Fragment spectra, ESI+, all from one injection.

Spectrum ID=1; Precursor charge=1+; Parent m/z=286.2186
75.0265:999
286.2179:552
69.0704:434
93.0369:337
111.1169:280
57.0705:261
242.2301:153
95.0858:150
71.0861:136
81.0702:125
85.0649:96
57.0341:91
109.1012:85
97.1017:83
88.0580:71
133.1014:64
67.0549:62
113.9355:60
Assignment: Candidate ion formulas, none certain: C16H32NOS+, score 0.82. If right, neutral C16H31NOS, [M+H]+. Under C16H32NOS+: assigned ions: 75.0265 C3H7S+, 69.0704 C5H9+. tR 10.5 min.

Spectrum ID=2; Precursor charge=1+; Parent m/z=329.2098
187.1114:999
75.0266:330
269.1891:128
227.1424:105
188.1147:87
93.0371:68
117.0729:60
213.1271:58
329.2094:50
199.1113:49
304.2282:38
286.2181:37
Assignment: Assigned ions: 269.1891 C19H25O+, 187.1114 C13H15O+. [M+H]+ of C21H28O3; a weak lead is methyl 7-oxodehydroabietate, COC(=O)C1(C)CCCC2(C)c3ccc(C(C)C)cc3C(=O)CC12 or something close to it. Confidence 0.51. tR 10.4 min.
Structure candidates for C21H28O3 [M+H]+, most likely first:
methyl 7-oxodehydroabietate, COC(=O)C1(C)CCCC2(C)c3ccc(C(C)C)cc3C(=O)CC12, p=0.41
COC(=O)C1(C)CCCC2(C)c3cc(O)c(C(C)C)cc3C=CC12, p=0.09
C=C(C)c1cc(O)cc2c1CCC1C(C)(C(=O)OC)CCCC21C, p=0.07
not listed, p=0.43

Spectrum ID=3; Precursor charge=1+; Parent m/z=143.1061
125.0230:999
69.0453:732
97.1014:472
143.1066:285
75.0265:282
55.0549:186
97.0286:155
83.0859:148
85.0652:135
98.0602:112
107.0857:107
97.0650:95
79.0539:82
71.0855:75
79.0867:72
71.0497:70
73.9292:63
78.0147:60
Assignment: Fragments: 97.1014 C7H13+, 85.0652 C5H9O+, 83.0859 C6H11+, 55.0549 C4H7+. Likely formula C8H14O2 ([M+H]+, ion C8H15O2+). tR 10.5 min.

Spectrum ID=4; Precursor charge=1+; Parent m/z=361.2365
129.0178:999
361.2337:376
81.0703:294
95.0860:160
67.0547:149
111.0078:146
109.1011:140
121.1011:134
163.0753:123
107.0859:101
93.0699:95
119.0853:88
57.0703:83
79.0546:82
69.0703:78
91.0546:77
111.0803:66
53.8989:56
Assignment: Best ion formula, uncertain: C22H33O4+. A better scan would help confirm this. Confidence 0.81. tR 10.5 min.

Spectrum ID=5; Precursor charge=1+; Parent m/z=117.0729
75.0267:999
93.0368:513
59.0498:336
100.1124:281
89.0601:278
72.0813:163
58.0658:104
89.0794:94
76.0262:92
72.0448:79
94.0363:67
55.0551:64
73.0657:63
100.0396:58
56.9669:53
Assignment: Precursor loses C3H6 to 75.0267. tR 10.6 min.

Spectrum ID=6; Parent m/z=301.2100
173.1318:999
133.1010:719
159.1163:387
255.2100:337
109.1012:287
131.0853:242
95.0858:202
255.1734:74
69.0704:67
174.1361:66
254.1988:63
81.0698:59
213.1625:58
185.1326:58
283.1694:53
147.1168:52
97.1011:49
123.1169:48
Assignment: Candidate ion formulas, none certain: C15H29N2O4+, score 0.11. Low-mass fragments fit 95.0858 C7H11+, 81.0698 C6H9+, 69.0704 C5H9+. tR 10.7 min.

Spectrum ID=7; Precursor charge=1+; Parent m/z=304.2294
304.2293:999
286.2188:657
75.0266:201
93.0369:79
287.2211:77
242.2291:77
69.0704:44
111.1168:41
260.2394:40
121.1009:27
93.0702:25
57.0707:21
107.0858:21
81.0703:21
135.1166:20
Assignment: Candidate ion formulas, none certain: C16H34NO2S+, score 0.49. Precursor loses H2O to 286.2188. Low-mass fragments fit 111.1168 C8H15+, 69.0704 C5H9+. tR 10.6 min.

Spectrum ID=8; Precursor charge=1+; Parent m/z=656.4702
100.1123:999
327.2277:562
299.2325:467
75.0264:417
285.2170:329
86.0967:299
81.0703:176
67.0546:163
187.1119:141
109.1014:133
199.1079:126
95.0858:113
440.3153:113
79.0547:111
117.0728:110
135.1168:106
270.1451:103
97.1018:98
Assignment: Low-mass fragments fit 135.1168 C10H15+, 109.1014 C8H13+, 100.1123 C6H14N+, 95.0858 C7H11+, 86.0967 C5H12N+, 81.0703 C6H9+, 79.0547 C6H7+, 67.0546 C5H7+. Often a marker: 86.0967 (leucine or isoleucine immonium); isomers are possible. tR 10.4 min.

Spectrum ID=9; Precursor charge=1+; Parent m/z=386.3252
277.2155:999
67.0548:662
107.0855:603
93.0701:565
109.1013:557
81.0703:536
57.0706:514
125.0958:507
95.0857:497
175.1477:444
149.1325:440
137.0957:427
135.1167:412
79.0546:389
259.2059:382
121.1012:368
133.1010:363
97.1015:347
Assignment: Candidate ion formulas, none certain: C22H44NO4+, score 0.81. Under C22H44NO4+: main product ions: 107.0855 C8H11+, 93.0701 C7H9+, 67.0548 C5H7+. tR 10.6 min.

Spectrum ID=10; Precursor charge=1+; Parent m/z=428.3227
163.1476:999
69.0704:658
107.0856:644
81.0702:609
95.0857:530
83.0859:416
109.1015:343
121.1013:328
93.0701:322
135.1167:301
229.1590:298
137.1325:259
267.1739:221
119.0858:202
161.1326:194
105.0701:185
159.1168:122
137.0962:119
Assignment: Low-mass fragments fit 163.1476 C12H19+, 121.1013 C9H13+, 109.1015 C8H13+, 107.0856 C8H11+, 95.0857 C7H11+, 83.0859 C6H11+, 81.0702 C6H9+, 69.0704 C5H9+. tR 10.4 min.

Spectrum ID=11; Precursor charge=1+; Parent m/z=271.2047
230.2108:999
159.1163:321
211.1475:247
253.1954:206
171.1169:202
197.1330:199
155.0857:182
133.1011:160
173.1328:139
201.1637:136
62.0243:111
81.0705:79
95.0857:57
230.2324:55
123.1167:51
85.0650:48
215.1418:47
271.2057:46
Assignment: Fragments: 211.1475 C16H19+, 159.1163 C12H15+. Ion formula C19H27O+; adduct and structure open. Confidence 0.96. tR 10.5 min.
Structure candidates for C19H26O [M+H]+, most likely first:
CC(C)c1ccc2c(c1)C=CC1C(C)(O)CCCC21C (in silico), p=0.07
C=C1CCCC2(C)c3ccc(C(C)C)cc3C(O)CC12, p=0.05
CC(C)c1ccc2c(c1)CCC1C3(CCCC21C)CO3, p=0.04
not listed, p=0.84

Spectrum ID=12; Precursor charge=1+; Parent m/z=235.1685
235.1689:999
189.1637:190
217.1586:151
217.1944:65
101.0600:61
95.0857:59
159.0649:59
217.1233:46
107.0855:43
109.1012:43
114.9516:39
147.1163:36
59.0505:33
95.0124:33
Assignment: Likely formula C15H22O2 ([M+H]+, ion C15H23O2+). Confidence 0.86. tR 10.5 min.
Structure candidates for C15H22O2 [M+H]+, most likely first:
Valerenic acid, CC(=CC1CCC(C)C2CCC(C)=C12)C(=O)O, p=0.39
not listed, p=0.61

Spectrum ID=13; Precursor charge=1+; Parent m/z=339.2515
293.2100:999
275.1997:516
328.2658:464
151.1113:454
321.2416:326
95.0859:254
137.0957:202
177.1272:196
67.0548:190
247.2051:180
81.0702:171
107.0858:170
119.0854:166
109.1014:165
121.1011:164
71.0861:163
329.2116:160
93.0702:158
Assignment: Fragment formulas: 293.2100 C18H29O3+, 275.1997 C18H27O2+, 151.1113 C10H15O+. A weak lead: FA 18:3;O2 ethyl ester, C20H34O4, [M+H]+. Confidence 0.52. tR 10.4 min.

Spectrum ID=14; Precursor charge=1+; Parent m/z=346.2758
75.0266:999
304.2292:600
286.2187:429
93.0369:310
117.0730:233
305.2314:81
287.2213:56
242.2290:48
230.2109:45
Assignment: Candidate ion formulas, none certain: C19H40NO2S+, score 0.14. Precursor loses C3H6 to 304.2292. tR 10.6 min.

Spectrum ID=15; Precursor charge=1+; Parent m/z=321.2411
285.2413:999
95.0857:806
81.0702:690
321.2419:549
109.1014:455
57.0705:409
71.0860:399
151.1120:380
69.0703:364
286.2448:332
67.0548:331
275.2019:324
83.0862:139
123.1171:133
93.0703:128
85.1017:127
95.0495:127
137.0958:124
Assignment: Best ion formula, uncertain: C20H33O3+. A better scan would help confirm this. Confidence 0.88. tR 10.5 min.

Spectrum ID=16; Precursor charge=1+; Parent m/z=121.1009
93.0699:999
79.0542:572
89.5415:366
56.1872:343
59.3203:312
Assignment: Fragment formulas: 93.0699 C7H9+, 79.0542 C6H7+. Ion formula C9H13+; adduct and structure open. Possibly formed in the source. Confidence 1.00. tR 10.6 min.

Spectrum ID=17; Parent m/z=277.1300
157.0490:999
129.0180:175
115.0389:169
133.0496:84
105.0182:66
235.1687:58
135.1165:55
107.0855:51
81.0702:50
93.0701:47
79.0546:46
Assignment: Low-mass fragments fit 135.1165 C10H15+, 133.0496 C5H9O4+, 115.0389 C5H7O3+, 107.0855 C8H11+, 105.0182 C3H5O4+, 81.0702 C6H9+. tR 10.7 min.

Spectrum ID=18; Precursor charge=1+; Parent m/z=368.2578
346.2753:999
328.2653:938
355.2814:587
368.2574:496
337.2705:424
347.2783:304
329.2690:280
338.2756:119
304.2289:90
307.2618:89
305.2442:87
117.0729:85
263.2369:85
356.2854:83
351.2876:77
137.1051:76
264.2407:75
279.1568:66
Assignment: Best ion formula, uncertain: C24H34NO2+. A better scan would help confirm this. Some main peaks are unassigned, so the spectrum may be mixed. tR 10.7 min.

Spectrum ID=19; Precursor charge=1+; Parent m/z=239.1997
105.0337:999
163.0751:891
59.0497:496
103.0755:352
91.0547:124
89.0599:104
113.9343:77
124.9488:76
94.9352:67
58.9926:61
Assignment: Main product ions: 103.0755 C5H11O2+, 91.0547 C7H7+, 59.0497 C3H7O+. Likely formula C15H26O2 ([M+H]+, ion C15H27O2+). tR 10.6 min.

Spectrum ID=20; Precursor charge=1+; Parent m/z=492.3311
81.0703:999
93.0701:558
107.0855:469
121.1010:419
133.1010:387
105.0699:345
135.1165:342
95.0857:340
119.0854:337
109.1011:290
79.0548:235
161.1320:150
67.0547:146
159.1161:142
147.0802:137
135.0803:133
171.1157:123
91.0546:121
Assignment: Best ion formula, uncertain: C28H46NO6+. This ion alone may not settle the call. Confidence 0.52. tR 10.6 min.

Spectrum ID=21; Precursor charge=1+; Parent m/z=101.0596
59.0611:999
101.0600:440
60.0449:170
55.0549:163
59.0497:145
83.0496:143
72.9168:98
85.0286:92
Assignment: Ion formula C5H9O2+; adduct and structure open. A better scan would help confirm this. tR 10.3 min.

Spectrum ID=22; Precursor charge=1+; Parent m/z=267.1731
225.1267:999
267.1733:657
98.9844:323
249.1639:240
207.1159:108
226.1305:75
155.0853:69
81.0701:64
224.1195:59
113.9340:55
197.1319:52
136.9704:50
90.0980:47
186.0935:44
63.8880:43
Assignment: Main product ions: 249.1639 C19H21+, 225.1267 C16H17O+, 207.1159 C16H15+, 197.1319 C15H17+, 155.0853 C12H11+, 81.0701 C6H9+. Likely formula C19H22O ([M+H]+, ion C19H23O+). Confidence 0.72. tR 10.4 min.

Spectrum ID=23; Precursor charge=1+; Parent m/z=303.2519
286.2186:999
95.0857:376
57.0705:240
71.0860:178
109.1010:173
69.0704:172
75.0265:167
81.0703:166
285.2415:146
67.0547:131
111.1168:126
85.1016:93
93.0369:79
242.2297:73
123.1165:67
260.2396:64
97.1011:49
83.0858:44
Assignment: Fragment formulas: 109.1010 C8H13+, 95.0857 C7H11+, 71.0860 C5H11+, 57.0705 C4H9+. Ion formula C17H35O4+; adduct and structure open. Likely class: Glycerolipids. Confidence 1.00. tR 10.4 min.

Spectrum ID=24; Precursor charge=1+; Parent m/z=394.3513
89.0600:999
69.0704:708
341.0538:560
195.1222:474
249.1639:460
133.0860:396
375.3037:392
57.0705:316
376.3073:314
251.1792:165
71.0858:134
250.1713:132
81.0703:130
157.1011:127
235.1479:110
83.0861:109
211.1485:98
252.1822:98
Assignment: Main product ions: 195.1222 C8H19O5+, 83.0861 C6H11+, 81.0703 C6H9+, 71.0858 C5H11+, 69.0704 C5H9+, 57.0705 C4H9+. Best ion formula, uncertain: C21H48NO5+. Confidence 0.59. tR 10.4 min.
Structure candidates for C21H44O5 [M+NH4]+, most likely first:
2-[2-[2-(2-tridecoxyethoxy)ethoxy]ethoxy]ethanol, CCCCCCCCCCCCCOCCOCCOCCOCCO, p=0.19
2-[2-[2-(2-tridecan-5-yloxyethoxy)ethoxy]ethoxy]ethanol, CCCCCCCCC(CCCC)OCCOCCOCCOCCO, p=0.03
not listed, p=0.78

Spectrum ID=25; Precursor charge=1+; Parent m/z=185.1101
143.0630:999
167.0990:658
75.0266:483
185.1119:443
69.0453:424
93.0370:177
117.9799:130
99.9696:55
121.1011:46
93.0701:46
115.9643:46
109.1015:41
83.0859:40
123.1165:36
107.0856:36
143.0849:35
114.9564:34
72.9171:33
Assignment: Precursor loses H2O to 167.0990, C3H6 to 143.0630. Low-mass fragments fit 69.0453 C3H5N2+. tR 10.3 min.

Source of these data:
Listed for the study as a whole: Bacteria, Fungi
Instrument: Q Exactive Plus
Sample: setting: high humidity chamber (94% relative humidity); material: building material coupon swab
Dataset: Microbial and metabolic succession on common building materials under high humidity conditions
